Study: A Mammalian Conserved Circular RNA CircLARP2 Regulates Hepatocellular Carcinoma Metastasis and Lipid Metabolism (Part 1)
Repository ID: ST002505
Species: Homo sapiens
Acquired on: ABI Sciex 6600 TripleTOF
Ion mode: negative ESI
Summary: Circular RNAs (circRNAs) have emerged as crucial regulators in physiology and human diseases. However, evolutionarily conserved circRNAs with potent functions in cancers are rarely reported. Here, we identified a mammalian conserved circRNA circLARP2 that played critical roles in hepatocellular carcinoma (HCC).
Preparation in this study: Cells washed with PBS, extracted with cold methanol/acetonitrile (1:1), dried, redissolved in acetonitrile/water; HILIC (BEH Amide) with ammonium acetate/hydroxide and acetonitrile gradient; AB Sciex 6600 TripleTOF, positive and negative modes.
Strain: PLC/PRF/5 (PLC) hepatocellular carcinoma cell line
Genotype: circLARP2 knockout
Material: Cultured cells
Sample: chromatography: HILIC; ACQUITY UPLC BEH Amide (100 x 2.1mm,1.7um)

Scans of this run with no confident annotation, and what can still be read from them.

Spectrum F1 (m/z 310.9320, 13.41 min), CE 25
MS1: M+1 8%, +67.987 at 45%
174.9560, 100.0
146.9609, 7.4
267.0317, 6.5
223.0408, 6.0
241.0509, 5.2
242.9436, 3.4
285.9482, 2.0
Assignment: Likely inorganic or metal-containing ion. Estimated probability 0.80.

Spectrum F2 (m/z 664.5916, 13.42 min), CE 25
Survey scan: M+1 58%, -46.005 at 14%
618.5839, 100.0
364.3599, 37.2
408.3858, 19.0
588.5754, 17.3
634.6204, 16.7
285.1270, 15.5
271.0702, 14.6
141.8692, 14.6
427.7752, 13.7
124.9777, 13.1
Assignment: Tentative composition C41H78NO5-. Estimated probability 0.80.
Peaks: 364.3599: C24H46NO-; 408.3858: C26H50NO2-; 588.5754: C39H74NO2- loss of C2H4O3; 618.5839: C40H76NO3- loss of CH2O2

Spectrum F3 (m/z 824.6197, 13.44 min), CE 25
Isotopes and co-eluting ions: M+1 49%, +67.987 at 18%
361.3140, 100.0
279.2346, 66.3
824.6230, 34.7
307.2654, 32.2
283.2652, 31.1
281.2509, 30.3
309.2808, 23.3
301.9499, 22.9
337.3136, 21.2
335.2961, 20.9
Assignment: The ion is C47H87NO8P-.

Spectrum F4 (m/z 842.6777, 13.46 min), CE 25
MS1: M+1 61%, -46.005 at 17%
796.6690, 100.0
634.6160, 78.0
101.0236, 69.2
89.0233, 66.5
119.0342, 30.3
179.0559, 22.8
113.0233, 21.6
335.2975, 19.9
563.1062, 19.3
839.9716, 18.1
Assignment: The ion is C48H92NO10-.

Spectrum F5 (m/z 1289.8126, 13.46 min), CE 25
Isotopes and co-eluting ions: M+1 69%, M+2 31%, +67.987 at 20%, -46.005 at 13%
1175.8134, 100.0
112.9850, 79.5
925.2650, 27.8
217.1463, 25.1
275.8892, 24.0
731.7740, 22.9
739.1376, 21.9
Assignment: Tentative composition C64H116F3N2O20-. This ion alone may not settle the call. Estimated probability 0.88.
Peaks: 112.9850: C2F3O2-

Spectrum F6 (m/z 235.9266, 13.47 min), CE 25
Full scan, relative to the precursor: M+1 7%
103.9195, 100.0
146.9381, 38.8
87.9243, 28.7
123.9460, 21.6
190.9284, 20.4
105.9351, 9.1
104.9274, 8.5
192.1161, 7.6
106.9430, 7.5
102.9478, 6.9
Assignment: Likely inorganic or metal-containing ion. Estimated probability 0.80.

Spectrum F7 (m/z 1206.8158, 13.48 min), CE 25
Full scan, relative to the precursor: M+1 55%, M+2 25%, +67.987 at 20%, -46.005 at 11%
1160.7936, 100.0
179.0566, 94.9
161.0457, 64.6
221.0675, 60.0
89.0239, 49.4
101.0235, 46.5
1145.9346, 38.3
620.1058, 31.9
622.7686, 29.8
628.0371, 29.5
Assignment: Tentative composition C63H116NO20-. This ion alone may not settle the call.

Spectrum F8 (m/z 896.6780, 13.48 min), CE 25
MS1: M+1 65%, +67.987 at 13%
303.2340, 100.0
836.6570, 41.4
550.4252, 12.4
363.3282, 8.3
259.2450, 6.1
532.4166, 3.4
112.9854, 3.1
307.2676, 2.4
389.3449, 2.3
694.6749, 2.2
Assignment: Probably PC O-42:4, C50H94NO7P, as [M+HCOO]-. Estimated probability 0.72.
Peaks: 303.2340: C20H31O2-; 363.3282: C24H43O2-; 550.4252: C29H61NO6P-; 836.6570: C49H91NO7P- loss of C2H4O2

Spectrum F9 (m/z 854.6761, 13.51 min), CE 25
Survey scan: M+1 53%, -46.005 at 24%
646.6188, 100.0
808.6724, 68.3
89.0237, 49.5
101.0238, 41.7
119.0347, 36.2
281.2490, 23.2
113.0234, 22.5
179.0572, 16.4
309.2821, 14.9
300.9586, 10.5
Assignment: The ion is C49H92NO10-.

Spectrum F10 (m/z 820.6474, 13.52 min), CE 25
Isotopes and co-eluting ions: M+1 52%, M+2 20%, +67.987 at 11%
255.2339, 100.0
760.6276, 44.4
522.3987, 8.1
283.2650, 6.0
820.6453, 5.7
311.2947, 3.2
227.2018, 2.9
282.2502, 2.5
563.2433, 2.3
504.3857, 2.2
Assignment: Tentatively the lipid PC O-36:0 (C44H90NO7P, [M+HCOO]-). Estimated probability 0.62.
Peaks: 255.2339: C16H31O2-; 283.2650: C18H35O2-; 820.6453: C45H91NO9P- (precursor)

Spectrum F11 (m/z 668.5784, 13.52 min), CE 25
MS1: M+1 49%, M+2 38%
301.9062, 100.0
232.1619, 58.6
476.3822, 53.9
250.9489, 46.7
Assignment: The ion is C41H79ClNO3-. This ion alone may not settle the call.

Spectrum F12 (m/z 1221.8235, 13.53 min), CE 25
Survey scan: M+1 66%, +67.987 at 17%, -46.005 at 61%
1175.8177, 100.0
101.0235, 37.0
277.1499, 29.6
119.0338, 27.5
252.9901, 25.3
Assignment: The ion is C63H117N2O20-. This scan alone may not settle the call.

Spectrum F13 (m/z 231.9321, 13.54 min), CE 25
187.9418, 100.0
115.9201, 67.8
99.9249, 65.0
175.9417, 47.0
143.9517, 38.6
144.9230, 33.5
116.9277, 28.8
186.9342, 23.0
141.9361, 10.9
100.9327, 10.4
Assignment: Likely inorganic or metal-containing ion. Estimated probability 0.80.

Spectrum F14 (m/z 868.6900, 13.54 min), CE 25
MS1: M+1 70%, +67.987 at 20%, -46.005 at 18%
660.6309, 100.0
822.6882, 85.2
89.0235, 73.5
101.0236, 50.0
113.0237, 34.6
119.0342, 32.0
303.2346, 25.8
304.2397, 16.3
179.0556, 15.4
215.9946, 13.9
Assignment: The ion is C50H94NO10-.

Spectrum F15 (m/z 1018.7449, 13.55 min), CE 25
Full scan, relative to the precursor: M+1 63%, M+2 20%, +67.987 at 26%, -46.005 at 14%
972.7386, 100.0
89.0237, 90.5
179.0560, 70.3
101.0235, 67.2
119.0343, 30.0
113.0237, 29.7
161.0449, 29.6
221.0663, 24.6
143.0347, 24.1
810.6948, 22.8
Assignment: The ion is C55H104NO15-.

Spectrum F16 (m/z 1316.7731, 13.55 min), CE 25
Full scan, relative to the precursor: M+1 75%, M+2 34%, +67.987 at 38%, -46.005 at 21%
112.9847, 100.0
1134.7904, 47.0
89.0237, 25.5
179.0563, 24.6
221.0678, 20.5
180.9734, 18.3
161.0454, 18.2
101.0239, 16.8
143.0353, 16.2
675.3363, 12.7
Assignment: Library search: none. No confident formula.

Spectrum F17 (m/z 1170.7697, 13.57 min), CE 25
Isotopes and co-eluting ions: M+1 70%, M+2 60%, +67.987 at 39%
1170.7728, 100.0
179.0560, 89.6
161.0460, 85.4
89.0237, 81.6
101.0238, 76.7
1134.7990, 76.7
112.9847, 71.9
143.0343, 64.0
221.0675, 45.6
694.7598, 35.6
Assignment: The ion is C60H113ClNO18-. This ion alone may not settle the call.

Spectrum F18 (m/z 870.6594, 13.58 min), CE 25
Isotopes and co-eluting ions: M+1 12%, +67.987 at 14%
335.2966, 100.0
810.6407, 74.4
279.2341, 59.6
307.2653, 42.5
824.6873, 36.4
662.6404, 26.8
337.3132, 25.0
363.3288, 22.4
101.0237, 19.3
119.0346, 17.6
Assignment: C49H93NO9P-; most likely C48H92NO7P as [M+HCOO]-. No structure assigned. Class: Glycerophospholipids. Estimated probability 0.88.
Peaks: 119.0346: C4H7O4-; 279.2341: C18H31O2-; 307.2653: C20H35O2-; 335.2966: C22H39O2-; 337.3132: C22H41O2-; 363.3288: C24H43O2-; 810.6407: C47H89NO7P- loss of C2H4O2

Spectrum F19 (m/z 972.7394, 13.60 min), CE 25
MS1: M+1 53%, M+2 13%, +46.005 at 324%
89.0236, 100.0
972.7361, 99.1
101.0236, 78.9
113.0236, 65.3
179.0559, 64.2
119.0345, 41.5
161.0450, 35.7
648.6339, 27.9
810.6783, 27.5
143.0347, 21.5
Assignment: The ion is C54H102NO13-.

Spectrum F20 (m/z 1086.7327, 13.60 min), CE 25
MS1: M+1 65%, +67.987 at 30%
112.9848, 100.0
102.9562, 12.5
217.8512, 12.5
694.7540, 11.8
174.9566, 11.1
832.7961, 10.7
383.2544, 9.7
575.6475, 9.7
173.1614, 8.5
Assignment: Tentative composition C56H105NNaO17-. This ion alone may not settle the call.

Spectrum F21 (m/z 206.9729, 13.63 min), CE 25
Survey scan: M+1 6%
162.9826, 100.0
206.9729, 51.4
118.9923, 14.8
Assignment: Likely inorganic or metal-containing ion. Estimated probability 0.80.

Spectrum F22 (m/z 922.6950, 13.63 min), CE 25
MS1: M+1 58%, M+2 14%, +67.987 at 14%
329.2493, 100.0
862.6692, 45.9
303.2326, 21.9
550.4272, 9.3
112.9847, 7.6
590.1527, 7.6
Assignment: Tentatively the lipid PC O-44:5 (C52H96NO7P, [M+HCOO]-). Estimated probability 0.60.
Peaks: 329.2493: C22H33O2-; 550.4272: C29H61NO6P-

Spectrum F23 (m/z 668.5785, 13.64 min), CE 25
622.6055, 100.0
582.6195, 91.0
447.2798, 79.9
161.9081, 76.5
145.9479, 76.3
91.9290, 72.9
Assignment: Likely inorganic or metal-containing ion. Estimated probability 0.65.

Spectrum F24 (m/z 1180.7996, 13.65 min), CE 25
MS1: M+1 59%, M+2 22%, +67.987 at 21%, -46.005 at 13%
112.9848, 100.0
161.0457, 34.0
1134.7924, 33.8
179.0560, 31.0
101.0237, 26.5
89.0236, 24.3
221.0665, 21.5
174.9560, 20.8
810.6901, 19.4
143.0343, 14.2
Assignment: The ion is C61H114NO20-.

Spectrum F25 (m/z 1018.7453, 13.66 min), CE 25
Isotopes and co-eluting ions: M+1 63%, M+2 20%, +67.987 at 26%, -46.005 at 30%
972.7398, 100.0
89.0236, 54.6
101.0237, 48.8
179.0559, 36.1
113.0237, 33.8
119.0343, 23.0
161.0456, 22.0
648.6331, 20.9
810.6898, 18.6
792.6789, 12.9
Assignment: The ion is C55H104NO15-.

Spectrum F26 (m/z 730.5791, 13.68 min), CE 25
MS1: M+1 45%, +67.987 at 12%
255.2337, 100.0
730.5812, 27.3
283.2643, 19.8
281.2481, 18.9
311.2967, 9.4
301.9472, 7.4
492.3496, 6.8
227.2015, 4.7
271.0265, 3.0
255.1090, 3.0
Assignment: C41H81NO7P-; most likely C41H82NO7P as [M-H]-. No structure assigned. Class: Glycerophospholipids. Estimated probability 0.92.
Peaks: 227.2015: C14H27O2-; 255.2337: C16H31O2-; 283.2643: C18H35O2-; 311.2967: C20H39O2-; 730.5812: C41H81NO7P- (precursor)

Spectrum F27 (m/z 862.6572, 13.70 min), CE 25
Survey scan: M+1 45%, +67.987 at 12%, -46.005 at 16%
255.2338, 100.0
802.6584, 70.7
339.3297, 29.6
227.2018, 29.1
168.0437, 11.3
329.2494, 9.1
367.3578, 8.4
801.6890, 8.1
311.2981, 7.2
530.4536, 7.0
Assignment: Tentative composition C47H93NO10P-. Class: Glycerophospholipids. Estimated probability 0.77.
Peaks: 168.0437: C4H11NO4P-; 227.2018: C14H27O2-; 255.2338: C16H31O2-; 329.2494: C22H33O2-

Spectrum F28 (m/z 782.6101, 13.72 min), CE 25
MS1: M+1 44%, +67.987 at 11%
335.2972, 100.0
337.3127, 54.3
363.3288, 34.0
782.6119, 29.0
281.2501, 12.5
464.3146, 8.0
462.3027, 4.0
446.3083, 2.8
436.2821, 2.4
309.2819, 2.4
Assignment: Tentatively the lipid PE O-40:3 (C45H86NO7P, [M-H]-). Estimated probability 0.50.
Peaks: 281.2501: C18H33O2-; 335.2972: C22H39O2-; 337.3127: C22H41O2-; 363.3288: C24H43O2-; 782.6119: C45H85NO7P- (precursor)

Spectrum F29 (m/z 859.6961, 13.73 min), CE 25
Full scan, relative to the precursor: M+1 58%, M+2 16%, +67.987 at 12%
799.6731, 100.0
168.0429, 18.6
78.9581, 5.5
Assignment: C48H96N2O8P-; most likely C47H95N2O6P as [M+HCOO]-. No structure assigned. Estimated probability 0.90.
Peaks: 168.0429: C4H11NO4P-; 799.6731: C46H92N2O6P- loss of C2H4O2

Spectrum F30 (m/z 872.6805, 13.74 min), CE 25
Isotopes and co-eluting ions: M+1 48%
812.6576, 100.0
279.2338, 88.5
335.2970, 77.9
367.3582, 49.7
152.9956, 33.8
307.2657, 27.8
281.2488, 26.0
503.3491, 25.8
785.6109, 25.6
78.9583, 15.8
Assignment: The ion is C49H95NO9P-. Class: Glycerophospholipids. This scan alone may not settle the call. Estimated probability 0.95.
Peaks: 152.9956: C3H6O5P-; 279.2338: C18H31O2-; 281.2488: C18H33O2-; 307.2657: C20H35O2-; 335.2970: C22H39O2-; 367.3582: C24H47O2-; 812.6576: C47H91NO7P- loss of C2H4O2

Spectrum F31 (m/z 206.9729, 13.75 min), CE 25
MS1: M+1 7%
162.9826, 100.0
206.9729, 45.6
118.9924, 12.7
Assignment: Likely inorganic or metal-containing ion. Estimated probability 0.80.

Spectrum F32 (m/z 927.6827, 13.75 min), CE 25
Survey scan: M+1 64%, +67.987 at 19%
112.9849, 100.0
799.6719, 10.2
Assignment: The ion is C49H97N2NaO10P-. This ion alone may not settle the call.

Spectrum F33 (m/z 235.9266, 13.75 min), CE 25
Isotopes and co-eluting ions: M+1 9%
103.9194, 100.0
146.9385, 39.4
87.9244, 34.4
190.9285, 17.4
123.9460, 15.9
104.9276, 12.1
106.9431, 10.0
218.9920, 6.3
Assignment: Likely inorganic or metal-containing ion. Estimated probability 0.80.

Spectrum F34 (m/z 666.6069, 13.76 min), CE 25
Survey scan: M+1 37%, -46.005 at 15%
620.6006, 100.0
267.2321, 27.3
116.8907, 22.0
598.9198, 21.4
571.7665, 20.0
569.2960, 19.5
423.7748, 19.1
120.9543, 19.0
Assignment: Tentative composition C41H80NO5-.
